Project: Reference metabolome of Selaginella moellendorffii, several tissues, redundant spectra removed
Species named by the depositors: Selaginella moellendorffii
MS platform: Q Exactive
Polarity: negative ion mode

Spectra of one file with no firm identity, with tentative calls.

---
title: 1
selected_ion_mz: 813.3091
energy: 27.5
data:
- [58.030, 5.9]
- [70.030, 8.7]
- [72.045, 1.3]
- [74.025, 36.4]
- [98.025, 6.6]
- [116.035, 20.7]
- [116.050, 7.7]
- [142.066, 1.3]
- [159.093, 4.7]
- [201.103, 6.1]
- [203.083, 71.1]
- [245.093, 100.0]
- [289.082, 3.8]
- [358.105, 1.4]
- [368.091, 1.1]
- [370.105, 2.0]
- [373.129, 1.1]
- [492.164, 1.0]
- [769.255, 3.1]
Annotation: Low-mass fragments fit 116.050 C8H6N-, 116.035 C4H6NO3-, 98.025 C4H4NO2-, 74.025 C2H4NO2-, 70.030 C3H4NO-, 58.030 C2H4NO-.

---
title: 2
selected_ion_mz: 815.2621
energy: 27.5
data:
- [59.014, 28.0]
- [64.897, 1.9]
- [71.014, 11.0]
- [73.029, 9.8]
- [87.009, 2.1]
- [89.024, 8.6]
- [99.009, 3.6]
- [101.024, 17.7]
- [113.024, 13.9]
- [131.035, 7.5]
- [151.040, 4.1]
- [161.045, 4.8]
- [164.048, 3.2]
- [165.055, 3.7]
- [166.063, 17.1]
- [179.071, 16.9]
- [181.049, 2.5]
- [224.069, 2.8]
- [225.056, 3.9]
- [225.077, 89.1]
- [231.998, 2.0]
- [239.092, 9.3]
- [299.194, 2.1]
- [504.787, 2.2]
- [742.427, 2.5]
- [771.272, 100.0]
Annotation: Ion formula probably C36H47O21-.
Fragment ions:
- m/z 59.014 C2H3O2-
- m/z 71.014 C3H3O2-
- m/z 73.029 C3H5O2-
- m/z 89.024 C3H5O3-
- m/z 101.024 C4H5O3-
- m/z 113.024 C5H5O3-
- m/z 131.035 C5H7O4-
- m/z 151.040 C8H7O3-
- m/z 161.045 C6H9O5-
- m/z 166.063 C9H10O3-•
- m/z 225.077 C11H13O5-
- m/z 771.272 C35H47O19- loss of CO2

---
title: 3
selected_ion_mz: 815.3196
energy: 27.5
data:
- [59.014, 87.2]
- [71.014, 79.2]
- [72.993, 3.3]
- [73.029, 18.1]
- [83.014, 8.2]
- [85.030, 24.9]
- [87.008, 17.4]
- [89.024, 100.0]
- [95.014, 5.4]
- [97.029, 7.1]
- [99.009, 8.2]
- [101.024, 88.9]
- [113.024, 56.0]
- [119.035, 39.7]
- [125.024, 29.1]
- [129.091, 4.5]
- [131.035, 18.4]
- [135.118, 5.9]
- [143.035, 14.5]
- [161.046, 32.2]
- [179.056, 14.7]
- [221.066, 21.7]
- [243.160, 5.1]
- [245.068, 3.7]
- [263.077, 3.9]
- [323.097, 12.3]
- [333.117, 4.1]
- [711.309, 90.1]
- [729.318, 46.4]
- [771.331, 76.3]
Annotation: Ion formula probably C34H55O22-.
Fragment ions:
- m/z 59.014 C2H3O2-
- m/z 71.014 C3H3O2-
- m/z 73.029 C3H5O2-
- m/z 83.014 C4H3O2-
- m/z 85.030 C4H5O2-
- m/z 87.008 C3H3O3-
- m/z 89.024 C3H5O3-
- m/z 95.014 C5H3O2-
- m/z 97.029 C5H5O2-
- m/z 99.009 C4H3O3-
- m/z 101.024 C4H5O3-
- m/z 113.024 C5H5O3-
- m/z 119.035 C4H7O4-
- m/z 125.024 C6H5O3-
- m/z 131.035 C5H7O4-
- m/z 135.118 C10H15-
- m/z 143.035 C6H7O4-
- m/z 161.046 C6H9O5-
- m/z 179.056 C6H11O6-
- m/z 221.066 C8H13O7-
- m/z 243.160 C13H23O4-
- m/z 711.309 C31H51O18-
- m/z 729.318 C31H53O19- loss of C3H2O3
- m/z 771.331 C33H55O20- loss of CO2

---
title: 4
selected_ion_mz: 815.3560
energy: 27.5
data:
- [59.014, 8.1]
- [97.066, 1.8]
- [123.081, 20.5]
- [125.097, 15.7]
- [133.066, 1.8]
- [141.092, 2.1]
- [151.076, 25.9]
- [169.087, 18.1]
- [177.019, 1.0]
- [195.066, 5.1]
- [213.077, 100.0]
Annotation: Low-mass fragments fit 125.097 C8H13O-, 123.081 C8H11O-, 59.014 C2H3O2-.

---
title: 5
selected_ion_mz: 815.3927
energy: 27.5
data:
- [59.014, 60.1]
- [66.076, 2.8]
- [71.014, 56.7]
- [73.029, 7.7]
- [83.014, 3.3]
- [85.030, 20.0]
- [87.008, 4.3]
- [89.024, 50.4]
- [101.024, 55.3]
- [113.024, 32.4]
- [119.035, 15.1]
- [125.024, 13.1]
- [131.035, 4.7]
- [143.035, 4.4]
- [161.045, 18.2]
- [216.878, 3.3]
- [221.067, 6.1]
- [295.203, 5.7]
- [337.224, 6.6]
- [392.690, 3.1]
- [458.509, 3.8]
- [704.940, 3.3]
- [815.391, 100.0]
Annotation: Low-mass fragments fit 125.024 C6H5O3-, 113.024 C5H5O3-, 101.024 C4H5O3-, 89.024 C3H5O3-, 85.030 C4H5O2-, 83.014 C4H3O2-, 73.029 C3H5O2-, 71.014 C3H3O2-, 59.014 C2H3O2-.

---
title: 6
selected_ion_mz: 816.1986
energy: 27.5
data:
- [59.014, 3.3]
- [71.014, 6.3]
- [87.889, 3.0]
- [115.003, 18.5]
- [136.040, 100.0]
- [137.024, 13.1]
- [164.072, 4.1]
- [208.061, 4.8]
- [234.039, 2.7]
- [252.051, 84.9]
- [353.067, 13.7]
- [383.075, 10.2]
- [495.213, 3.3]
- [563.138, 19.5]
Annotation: Low-mass fragments fit 115.003 C4H3O4-, 71.014 C3H3O2-.

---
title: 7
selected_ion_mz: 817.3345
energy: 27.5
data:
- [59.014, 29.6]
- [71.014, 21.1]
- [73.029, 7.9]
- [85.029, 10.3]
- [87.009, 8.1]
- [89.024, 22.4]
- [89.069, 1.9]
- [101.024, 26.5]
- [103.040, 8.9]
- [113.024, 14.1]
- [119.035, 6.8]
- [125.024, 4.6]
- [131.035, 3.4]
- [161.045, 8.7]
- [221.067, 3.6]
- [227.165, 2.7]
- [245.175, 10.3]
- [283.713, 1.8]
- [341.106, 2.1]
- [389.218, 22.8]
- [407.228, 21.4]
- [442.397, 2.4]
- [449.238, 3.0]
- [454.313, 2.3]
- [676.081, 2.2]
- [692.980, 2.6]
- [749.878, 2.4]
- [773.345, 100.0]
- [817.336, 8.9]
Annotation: Precursor loses CO2 to 773.345. Low-mass fragments fit 119.035 C4H7O4-, 113.024 C5H5O3-, 103.040 C4H7O3-, 101.024 C4H5O3-, 89.024 C3H5O3-, 87.009 C3H3O3-, 85.029 C4H5O2-, 73.029 C3H5O2-, 71.014 C3H3O2-, 59.014 C2H3O2-.

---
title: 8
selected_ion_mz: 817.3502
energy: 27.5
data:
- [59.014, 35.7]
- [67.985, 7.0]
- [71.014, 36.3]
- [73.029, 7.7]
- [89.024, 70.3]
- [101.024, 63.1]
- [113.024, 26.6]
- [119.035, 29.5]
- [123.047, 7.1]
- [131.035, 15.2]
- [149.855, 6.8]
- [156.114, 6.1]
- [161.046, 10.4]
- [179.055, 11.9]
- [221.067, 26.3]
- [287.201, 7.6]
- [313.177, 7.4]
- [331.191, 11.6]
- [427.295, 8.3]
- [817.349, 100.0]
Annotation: Ion C38H57O19-, likely [M-H]- of C38H58O19; structure open.
Fragment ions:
- m/z 59.014 C2H3O2-
- m/z 71.014 C3H3O2-
- m/z 73.029 C3H5O2-
- m/z 89.024 C3H5O3-
- m/z 101.024 C4H5O3-
- m/z 113.024 C5H5O3-
- m/z 119.035 C4H7O4-
- m/z 131.035 C5H7O4-
- m/z 161.046 C6H9O5-
- m/z 179.055 C6H11O6-
- m/z 221.067 C8H13O7-
- m/z 287.201 C19H27O2-
- m/z 331.191 C20H27O4-
- m/z 817.349 precursor

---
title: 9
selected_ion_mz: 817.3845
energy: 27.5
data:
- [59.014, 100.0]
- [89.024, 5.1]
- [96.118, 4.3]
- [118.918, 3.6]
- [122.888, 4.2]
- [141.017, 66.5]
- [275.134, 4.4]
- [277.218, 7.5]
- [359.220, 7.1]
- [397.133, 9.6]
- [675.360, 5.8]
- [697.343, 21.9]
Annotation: Low-mass fragments fit 89.024 C3H5O3-, 59.014 C2H3O2-.

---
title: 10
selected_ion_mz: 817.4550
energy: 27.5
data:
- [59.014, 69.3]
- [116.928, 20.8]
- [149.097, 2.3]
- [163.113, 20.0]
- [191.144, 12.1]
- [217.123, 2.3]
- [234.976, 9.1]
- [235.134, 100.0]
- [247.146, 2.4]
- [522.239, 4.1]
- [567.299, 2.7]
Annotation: Low-mass fragments fit 163.113 C11H15O-, 59.014 C2H3O2-.

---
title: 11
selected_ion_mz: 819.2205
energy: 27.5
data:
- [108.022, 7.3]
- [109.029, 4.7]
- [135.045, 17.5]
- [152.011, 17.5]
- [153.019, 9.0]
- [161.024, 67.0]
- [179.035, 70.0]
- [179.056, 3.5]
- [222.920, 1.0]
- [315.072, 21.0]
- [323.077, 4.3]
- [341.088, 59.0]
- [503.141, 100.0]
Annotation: Ion formula probably C34H43O23-.
Fragment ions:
- m/z 109.029 C6H5O2-
- m/z 135.045 C8H7O2-
- m/z 152.011 C7H4O4-•
- m/z 153.019 C7H5O4-
- m/z 161.024 C9H5O3-
- m/z 179.035 C9H7O4-
- m/z 315.072 C13H15O9-
- m/z 323.077 C15H15O8-
- m/z 341.088 C15H17O9-
- m/z 503.141 C21H27O14-

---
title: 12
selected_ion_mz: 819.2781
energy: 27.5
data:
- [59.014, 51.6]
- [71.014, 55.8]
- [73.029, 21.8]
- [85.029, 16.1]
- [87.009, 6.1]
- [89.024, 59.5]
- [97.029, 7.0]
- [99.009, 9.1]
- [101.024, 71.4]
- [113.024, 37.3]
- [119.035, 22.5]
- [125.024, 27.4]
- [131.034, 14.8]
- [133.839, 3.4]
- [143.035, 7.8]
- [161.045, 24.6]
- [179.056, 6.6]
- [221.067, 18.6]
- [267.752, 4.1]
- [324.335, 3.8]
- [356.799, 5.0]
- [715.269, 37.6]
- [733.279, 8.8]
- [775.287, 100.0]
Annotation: Ion C32H51O24-, likely [M-H]- of C32H52O24; structure open.
Fragment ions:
- m/z 59.014 C2H3O2-
- m/z 71.014 C3H3O2-
- m/z 73.029 C3H5O2-
- m/z 85.029 C4H5O2-
- m/z 87.009 C3H3O3-
- m/z 89.024 C3H5O3-
- m/z 97.029 C5H5O2-
- m/z 99.009 C4H3O3-
- m/z 101.024 C4H5O3-
- m/z 113.024 C5H5O3-
- m/z 119.035 C4H7O4-
- m/z 125.024 C6H5O3-
- m/z 131.034 C5H7O4-
- m/z 143.035 C6H7O4-
- m/z 161.045 C6H9O5-
- m/z 179.056 C6H11O6-
- m/z 221.067 C8H13O7-
- m/z 715.269 C29H47O20-
- m/z 733.279 C29H49O21- loss of C3H2O3
- m/z 775.287 C31H51O22- loss of CO2

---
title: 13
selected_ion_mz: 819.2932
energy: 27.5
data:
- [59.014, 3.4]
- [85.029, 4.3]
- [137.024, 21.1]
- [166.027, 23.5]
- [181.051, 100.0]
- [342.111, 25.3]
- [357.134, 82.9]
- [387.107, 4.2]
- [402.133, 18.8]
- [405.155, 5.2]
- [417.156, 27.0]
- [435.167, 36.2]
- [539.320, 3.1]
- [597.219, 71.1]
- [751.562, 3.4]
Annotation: Ion C36H51O21-, likely [M+CH3COO]- of C34H48O19; structure open.
Fragment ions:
- m/z 85.029 C4H5O2-
- m/z 137.024 C7H5O3-
- m/z 166.027 C8H6O4-•
- m/z 181.051 C9H9O4-
- m/z 342.111 C19H18O6-•
- m/z 357.134 C20H21O6-
- m/z 402.133 C21H22O8-•
- m/z 405.155 C21H25O8-
- m/z 417.156 C22H25O8-
- m/z 435.167 C22H27O9-
- m/z 597.219 C28H37O14-

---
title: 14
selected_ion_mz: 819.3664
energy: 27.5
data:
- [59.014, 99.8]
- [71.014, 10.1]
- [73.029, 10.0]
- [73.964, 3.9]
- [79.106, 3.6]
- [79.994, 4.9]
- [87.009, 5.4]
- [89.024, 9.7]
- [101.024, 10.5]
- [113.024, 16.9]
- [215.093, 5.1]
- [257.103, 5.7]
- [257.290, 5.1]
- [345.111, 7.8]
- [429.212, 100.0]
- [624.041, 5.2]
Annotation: Ion formula probably C38H59O19-.
Fragment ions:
- m/z 59.014 C2H3O2-
- m/z 71.014 C3H3O2-
- m/z 73.029 C3H5O2-
- m/z 87.009 C3H3O3-
- m/z 89.024 C3H5O3-
- m/z 101.024 C4H5O3-
- m/z 113.024 C5H5O3-
- m/z 215.093 C10H15O5-
- m/z 257.103 C12H17O6-
- m/z 429.212 C21H33O9-

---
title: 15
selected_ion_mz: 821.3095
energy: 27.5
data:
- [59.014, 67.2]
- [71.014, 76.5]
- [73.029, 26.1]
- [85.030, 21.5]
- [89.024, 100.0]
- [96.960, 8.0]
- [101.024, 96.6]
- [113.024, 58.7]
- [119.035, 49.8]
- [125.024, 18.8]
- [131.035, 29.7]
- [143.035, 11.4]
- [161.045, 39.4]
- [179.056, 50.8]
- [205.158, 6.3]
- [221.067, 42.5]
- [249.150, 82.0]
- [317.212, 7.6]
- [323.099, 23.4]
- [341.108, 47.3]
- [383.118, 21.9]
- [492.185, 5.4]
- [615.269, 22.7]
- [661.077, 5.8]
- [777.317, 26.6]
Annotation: Ion C36H53O21-, likely [M-H]- of C36H54O21; structure open.
Fragment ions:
- m/z 59.014 C2H3O2-
- m/z 71.014 C3H3O2-
- m/z 73.029 C3H5O2-
- m/z 85.030 C4H5O2-
- m/z 89.024 C3H5O3-
- m/z 101.024 C4H5O3-
- m/z 113.024 C5H5O3-
- m/z 119.035 C4H7O4-
- m/z 125.024 C6H5O3-
- m/z 131.035 C5H7O4-
- m/z 143.035 C6H7O4-
- m/z 161.045 C6H9O5-
- m/z 179.056 C6H11O6-
- m/z 221.067 C8H13O7-
- m/z 249.150 C15H21O3-
- m/z 317.212 C20H29O3-
- m/z 323.099 C12H19O10-
- m/z 615.269 C29H43O14-
